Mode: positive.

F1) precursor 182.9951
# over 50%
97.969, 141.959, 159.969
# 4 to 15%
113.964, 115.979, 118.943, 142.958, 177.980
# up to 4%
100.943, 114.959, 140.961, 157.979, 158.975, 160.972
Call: Reads as inorganic or metal-containing ion. (p = 0.80). Observed at 192 s.

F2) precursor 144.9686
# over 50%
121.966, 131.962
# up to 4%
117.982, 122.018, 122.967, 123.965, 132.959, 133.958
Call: Reads as inorganic or metal-containing ion. (p = 0.80). Observed at 192 s.

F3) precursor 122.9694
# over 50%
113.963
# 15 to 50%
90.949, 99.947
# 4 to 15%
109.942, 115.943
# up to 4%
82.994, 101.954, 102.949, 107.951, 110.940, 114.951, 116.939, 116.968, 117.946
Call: Reads as inorganic or metal-containing ion. (p = 0.80). Observed at 193 s.

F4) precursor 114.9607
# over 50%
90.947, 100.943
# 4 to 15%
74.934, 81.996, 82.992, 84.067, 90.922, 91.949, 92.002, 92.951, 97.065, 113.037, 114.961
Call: Reads as inorganic or metal-containing ion. (p = 0.80). Observed at 199 s.

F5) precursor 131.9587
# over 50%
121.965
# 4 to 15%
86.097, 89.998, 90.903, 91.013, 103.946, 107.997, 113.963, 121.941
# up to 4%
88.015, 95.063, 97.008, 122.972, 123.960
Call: Reads as inorganic or metal-containing ion. (p = 0.80). Observed at 209 s.

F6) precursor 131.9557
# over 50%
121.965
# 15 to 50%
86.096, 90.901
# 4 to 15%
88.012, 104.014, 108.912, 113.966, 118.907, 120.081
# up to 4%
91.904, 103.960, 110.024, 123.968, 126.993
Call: Reads as inorganic or metal-containing ion. (p = 0.80). Observed at 215 s.

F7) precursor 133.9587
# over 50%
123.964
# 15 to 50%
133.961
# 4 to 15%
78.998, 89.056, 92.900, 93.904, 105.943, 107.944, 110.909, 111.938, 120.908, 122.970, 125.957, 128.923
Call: Reads as inorganic or metal-containing ion. (p = 0.80). Observed at 216 s.

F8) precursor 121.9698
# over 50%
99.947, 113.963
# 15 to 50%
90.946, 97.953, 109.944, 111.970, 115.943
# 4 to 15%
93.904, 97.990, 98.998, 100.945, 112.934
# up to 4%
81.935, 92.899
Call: Reads as inorganic or metal-containing ion. (p = 0.80). Observed at 222 s.

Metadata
Instrument: maXis
Study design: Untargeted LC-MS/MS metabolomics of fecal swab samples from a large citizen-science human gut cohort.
Run type: blank
Project: AmericanGut3K dataset
Accession: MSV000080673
